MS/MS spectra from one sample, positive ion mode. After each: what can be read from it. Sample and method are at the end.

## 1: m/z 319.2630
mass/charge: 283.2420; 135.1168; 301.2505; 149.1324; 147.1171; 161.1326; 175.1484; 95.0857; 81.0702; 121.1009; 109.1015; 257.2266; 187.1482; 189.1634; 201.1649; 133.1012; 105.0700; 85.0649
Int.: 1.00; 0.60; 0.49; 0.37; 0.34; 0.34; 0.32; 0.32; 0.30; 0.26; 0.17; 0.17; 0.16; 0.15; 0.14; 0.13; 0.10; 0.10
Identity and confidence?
[M+H]+ of C21H34O2; a weak lead is 3alpha-hydroxy-5alpha-pregnan-20-one, CC(=O)C1CCC2C3CCC4CC(O)CCC4(C)C3CCC12C or something close to it. Likely class: Steroids and steroid derivatives. Retention 9.0 min.
Peak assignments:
- 81.0702: C6H9+
- 85.0649: C5H9O+
- 95.0857: C7H11+
- 105.0700: C8H9+
- 109.1015: C8H13+
- 135.1168: C10H15+
- 147.1171: C11H15+
- 149.1324: C11H17+
- 161.1326: C12H17+
- 175.1484: C13H19+
- 187.1482: C14H19+
- 189.1634: C14H21+
- 201.1649: C15H21+
- 257.2266: C19H29+ loss of C2H6O2
- 283.2420: C21H31+ loss of 2 H2O
Ranked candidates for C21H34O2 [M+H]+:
- 0.17 3alpha-hydroxy-5alpha-pregnan-20-one, CC(=O)C1CCC2C3CCC4CC(O)CCC4(C)C3CCC12C
- 0.06 CC(=O)C1CCC2C3CCC4CC(C)(O)CCC4C3CCC12C
- 0.04 CC(=O)C1CCC2C3CCC4(C)CC(O)CCC4C3CCC12C
- 0.03 CC=C1CCC2C3CCC4CC(O)CCC4(C)C3C(O)CC12C
- 0.70 other

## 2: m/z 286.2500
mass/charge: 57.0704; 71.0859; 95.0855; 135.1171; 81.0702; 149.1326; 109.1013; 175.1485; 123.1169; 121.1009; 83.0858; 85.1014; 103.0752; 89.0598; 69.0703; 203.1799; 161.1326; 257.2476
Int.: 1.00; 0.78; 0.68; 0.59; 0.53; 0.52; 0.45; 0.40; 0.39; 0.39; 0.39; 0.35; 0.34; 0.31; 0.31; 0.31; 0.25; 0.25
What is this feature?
Small ions: 149.1326 C11H17+, 135.1171 C10H15+, 123.1169 C9H15+, 109.1013 C8H13+, 95.0855 C7H11+, 89.0598 C4H9O2+, 85.1014 C6H13+, 83.0858 C6H11+, 81.0702 C6H9+, 71.0859 C5H11+, 69.0703 C5H9+, 57.0704 C4H9+. Formula candidates: C15H32N3O2+, score 0.09. Retention 8.7 min.

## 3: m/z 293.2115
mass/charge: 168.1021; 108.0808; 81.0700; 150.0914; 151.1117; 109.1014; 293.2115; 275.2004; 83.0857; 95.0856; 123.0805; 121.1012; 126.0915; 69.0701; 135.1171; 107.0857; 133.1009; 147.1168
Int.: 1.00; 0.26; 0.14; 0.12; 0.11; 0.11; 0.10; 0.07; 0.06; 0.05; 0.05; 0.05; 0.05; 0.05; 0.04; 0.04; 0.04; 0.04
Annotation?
Ion formula C18H29O3+; adduct and structure open. Much of the strong signal is not assigned to this ion. Retention 8.9 min.

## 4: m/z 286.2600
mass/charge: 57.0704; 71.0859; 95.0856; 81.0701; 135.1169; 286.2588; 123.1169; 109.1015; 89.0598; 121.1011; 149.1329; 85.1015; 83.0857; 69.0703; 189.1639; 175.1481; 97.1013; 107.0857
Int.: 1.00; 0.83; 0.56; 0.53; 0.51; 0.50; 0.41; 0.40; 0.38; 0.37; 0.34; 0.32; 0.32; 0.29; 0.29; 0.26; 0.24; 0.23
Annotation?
Small ions: 85.1015 C6H13+, 83.0857 C6H11+, 81.0701 C6H9+, 71.0859 C5H11+, 69.0703 C5H9+, 57.0704 C4H9+. Retention 8.7 min.

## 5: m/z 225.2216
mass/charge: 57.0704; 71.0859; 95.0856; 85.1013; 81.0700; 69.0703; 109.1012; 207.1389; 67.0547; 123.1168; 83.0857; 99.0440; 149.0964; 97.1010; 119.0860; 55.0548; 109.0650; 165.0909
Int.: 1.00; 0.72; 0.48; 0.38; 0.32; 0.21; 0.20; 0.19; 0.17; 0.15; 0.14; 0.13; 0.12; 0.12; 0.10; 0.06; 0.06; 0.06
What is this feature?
Ion formula C15H29O+; adduct and structure open. Retention 8.8 min.
Peak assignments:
- 55.0548: C4H7+
- 57.0704: C4H9+
- 67.0547: C5H7+
- 69.0703: C5H9+
- 71.0859: C5H11+
- 81.0700: C6H9+
- 83.0857: C6H11+
- 85.1013: C6H13+
- 95.0856: C7H11+
- 97.1010: C7H13+
- 109.1012: C8H13+
- 123.1168: C9H15+
Ranked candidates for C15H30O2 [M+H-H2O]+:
- 0.30 Pentadecanoic acid, CCCCCCCCCCCCCCC(=O)O
- 0.17 2-hydroxypentadecan-4-one, CCCCCCCCCCCC(=O)CC(C)O
- 0.06 1-hydroxypentadecan-3-one, CCCCCCCCCCCCC(=O)CCO
- 0.05 1-hydroxypentadecan-4-one, CCCCCCCCCCCC(=O)CCCO
- 0.42 other

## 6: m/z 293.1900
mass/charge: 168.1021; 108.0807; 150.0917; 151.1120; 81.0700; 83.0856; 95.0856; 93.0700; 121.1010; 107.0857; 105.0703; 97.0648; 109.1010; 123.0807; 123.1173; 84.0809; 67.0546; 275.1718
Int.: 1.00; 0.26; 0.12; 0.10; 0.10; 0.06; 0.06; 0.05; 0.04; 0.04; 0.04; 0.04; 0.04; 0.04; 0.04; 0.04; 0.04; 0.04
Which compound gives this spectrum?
Small ions: 95.0856 C7H11+, 83.0856 C6H11+, 81.0700 C6H9+. Retention 8.7 min.

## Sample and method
Source: Homo sapiens
Mass spectrometer: Q Exactive
Preparation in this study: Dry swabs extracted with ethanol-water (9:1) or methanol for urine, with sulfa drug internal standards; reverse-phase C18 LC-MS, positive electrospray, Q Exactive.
Method: C18 positive ESI, Q Exactive
Clinical group: healthy
Material: feces
Extract: ethanol-water (9:1)
Dataset: Amerindians UrbanizationGradient
